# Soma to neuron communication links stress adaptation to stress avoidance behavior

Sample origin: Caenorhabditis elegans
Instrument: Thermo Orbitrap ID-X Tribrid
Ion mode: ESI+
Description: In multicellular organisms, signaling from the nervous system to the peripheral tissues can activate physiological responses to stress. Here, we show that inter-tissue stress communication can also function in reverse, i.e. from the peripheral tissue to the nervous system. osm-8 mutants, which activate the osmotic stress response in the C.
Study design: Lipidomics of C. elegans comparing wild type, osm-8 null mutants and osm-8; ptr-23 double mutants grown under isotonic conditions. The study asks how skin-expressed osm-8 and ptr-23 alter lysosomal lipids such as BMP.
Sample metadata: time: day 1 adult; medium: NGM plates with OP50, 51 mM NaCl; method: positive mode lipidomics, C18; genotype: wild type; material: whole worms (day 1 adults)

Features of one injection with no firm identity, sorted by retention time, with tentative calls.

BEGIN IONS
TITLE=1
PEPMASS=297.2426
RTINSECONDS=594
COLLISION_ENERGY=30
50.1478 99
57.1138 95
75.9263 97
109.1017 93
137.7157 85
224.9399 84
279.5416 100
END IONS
Tentative composition C18H33O3+. A better scan would help confirm this. Some main peaks are unassigned, so the spectrum may be mixed. The spectrum may be mixed.

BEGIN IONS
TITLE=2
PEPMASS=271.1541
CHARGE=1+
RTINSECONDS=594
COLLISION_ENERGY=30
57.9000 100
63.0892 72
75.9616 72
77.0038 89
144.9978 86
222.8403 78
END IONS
Tentative composition C14H23O5+. This ion alone may not settle the call. Some main peaks are unassigned, so the spectrum may be mixed.

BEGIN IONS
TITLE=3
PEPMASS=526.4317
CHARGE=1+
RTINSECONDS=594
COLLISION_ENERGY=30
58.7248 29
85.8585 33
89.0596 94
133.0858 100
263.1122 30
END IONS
Ion C27H60NO8+, likely [M+NH4]+ of C27H56O8; structure open. A better scan would help confirm this.
Possible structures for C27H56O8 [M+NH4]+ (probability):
CCCCCCCCCCCCCOCCOCCOCCOCCOCCOCCOCCO: 21%
CCCCCCCCCCCC(C)OCCOCCOCCOCCOCCOCCOCCO (in silico): 5%
none of these: 74%

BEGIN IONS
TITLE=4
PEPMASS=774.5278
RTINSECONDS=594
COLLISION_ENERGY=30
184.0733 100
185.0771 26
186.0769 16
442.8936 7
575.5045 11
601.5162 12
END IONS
Tentative composition C41H77NO10P+.
Peak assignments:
m/z 601.5162 C39H69O4+
m/z 575.5045 C40H65NO+•
m/z 184.0733 C5H15NO4P+

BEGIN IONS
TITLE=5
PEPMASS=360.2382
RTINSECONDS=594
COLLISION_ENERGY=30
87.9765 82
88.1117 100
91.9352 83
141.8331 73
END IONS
Tentative composition C18H34NO6+. A better scan would help confirm this. Some main peaks are unassigned, so the spectrum may be mixed. The spectrum may be mixed.

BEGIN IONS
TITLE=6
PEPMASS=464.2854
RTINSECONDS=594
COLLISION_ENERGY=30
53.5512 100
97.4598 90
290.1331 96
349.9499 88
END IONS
Tentative composition C22H42NO9+. This ion alone may not settle the call. Some main peaks are unassigned, so the spectrum may be mixed.

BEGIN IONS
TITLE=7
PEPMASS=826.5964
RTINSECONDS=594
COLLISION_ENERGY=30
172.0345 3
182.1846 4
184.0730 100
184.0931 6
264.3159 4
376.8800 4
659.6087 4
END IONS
Tentative composition C46H85NO9P+.
Peak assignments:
m/z 184.0730 C5H15NO4P+

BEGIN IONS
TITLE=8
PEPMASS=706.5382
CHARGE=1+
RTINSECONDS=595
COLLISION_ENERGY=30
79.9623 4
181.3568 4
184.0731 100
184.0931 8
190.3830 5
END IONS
Probably PC 30:0, C38H76NO8P, as [M+H]+.
Peak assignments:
m/z 184.0731 C5H15NO4P+

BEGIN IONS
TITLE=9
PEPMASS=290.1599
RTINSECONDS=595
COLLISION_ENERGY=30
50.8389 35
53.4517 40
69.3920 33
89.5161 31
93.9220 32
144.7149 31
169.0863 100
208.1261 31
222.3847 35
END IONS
The ion is C13H24NO6+. A better scan would help confirm this. Some main peaks are unassigned, so the spectrum may be mixed.

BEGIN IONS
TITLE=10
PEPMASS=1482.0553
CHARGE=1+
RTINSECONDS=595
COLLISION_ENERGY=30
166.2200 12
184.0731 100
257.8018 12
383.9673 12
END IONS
A weak lead: PC 32:2, C40H76NO8P, [2M+Na]+. This ion alone may not settle the call.

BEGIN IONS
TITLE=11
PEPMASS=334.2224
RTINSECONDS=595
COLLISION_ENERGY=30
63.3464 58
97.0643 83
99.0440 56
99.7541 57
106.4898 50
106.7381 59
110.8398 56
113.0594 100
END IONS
Tentative composition C16H32NO6+. Some main peaks are unassigned, so the spectrum may be mixed. The spectrum may be mixed.

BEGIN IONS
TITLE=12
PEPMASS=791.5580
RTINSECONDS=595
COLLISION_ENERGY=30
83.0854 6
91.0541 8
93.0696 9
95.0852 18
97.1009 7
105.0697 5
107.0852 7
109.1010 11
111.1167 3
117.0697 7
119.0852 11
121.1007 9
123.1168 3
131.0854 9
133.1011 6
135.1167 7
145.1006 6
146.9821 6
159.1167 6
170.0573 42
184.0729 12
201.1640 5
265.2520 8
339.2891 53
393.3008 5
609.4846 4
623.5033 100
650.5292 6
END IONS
Small ions: 159.1167 C12H15+, 145.1006 C11H13+, 135.1167 C10H15+, 133.1011 C10H13+, 131.0854 C10H11+, 121.1007 C9H13+, 119.0852 C9H11+, 117.0697 C9H9+, 109.1010 C8H13+, 107.0852 C8H11+, 105.0697 C8H9+, 97.1009 C7H13+, 95.0852 C7H11+, 93.0696 C7H9+, 91.0541 C7H7+, 83.0854 C6H11+.

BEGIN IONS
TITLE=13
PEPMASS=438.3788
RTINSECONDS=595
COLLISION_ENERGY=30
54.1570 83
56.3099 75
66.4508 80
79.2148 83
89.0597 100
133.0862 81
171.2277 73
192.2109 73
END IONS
Tentative composition C23H52NO6+. A better scan would help confirm this. Some main peaks are unassigned, so the spectrum may be mixed. The spectrum may be mixed.

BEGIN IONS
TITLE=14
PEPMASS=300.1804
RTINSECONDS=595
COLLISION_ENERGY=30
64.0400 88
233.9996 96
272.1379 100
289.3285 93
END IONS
Tentative composition C15H26NO5+. A better scan would help confirm this. Some main peaks are unassigned, so the spectrum may be mixed.

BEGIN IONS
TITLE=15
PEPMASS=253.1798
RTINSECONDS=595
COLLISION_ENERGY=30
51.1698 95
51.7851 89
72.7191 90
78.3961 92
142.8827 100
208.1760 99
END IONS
Tentative composition C15H25O3+. A better scan would help confirm this. Some main peaks are unassigned, so the spectrum may be mixed. The spectrum may be mixed.

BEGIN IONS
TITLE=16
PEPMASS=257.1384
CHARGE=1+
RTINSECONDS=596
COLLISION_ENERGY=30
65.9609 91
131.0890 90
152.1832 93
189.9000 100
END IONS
Tentative composition C13H21O5+. This ion alone may not settle the call.

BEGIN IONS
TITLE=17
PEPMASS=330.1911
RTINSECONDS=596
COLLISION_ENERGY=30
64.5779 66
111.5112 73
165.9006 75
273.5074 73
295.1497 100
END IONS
Tentative composition C16H28NO6+. A better scan would help confirm this. Some main peaks are unassigned, so the spectrum may be mixed.

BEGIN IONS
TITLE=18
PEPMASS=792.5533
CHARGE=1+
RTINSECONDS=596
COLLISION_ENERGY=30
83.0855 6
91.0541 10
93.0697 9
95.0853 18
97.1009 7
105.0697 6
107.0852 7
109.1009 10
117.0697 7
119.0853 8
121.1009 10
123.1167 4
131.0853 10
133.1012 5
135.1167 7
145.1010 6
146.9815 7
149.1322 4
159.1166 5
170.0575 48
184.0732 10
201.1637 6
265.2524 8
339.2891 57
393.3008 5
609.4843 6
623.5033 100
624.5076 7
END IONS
Ion C45H79NO8P+, likely [M+H]+ of C45H78NO8P; structure open. Likely class: Glycerophospholipids.
Peak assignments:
m/z 623.5033 C41H67O4+
m/z 609.4843 C33H70O7P+
m/z 339.2891 C21H39O3+
m/z 265.2524 C18H33O+
m/z 201.1637 C15H21+
m/z 184.0732 C5H15NO4P+
m/z 170.0575 C4H13NO4P+
m/z 159.1166 C12H15+
m/z 145.1010 C11H13+
m/z 135.1167 C10H15+
m/z 133.1012 C10H13+
m/z 131.0853 C10H11+
m/z 121.1009 C9H13+
m/z 119.0853 C9H11+
m/z 117.0697 C9H9+
m/z 109.1009 C8H13+
m/z 107.0852 C8H11+
m/z 105.0697 C8H9+
m/z 97.1009 C7H13+
m/z 95.0853 C7H11+
m/z 93.0697 C7H9+
m/z 91.0541 C7H7+
m/z 83.0855 C6H11+
Possible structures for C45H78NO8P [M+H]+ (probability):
PE-NMe2(20:5(5Z,8Z,11Z,14Z,17Z)/18:1(9Z)), CCC=CCC=CCC=CCC=CCC=CCCCC(=O)OCC(COP(=O)(O)OCCN(C)C)OC(=O)CCCCCCCC=CCCCCCCCC: 7%
PE-NMe2(18:1(9Z)/20:5(5Z,8Z,11Z,14Z,17Z)), CCC=CCC=CCC=CCC=CCC=CCCCC(=O)OC(COC(=O)CCCCCCCC=CCCCCCCCC)COP(=O)(O)OCCN(C)C: 5%
none of these: 88%

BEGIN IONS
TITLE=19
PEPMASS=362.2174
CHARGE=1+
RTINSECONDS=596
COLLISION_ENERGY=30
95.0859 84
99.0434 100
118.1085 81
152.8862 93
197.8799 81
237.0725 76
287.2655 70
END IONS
Tentative composition C17H32NO7+. A better scan would help confirm this. Some main peaks are unassigned, so the spectrum may be mixed.
